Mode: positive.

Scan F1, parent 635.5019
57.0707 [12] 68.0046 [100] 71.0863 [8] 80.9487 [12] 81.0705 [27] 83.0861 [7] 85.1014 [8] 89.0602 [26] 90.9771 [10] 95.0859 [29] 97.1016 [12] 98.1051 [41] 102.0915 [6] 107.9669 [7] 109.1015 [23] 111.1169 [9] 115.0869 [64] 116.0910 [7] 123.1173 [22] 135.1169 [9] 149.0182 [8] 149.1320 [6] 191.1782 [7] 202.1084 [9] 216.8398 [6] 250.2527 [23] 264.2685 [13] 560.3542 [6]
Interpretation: Composition C37H72KO5+; not identified further. Another ion of the same compound would help confirm this. Much of the strong signal is not assigned to this ion. Retention time: 9.1 min.

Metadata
Organism or sample type: Mus musculus
Instrument: Q Exactive Plus
This injection: strain: Neuro-2a; material: cells; treatment: imidacloprid
Study: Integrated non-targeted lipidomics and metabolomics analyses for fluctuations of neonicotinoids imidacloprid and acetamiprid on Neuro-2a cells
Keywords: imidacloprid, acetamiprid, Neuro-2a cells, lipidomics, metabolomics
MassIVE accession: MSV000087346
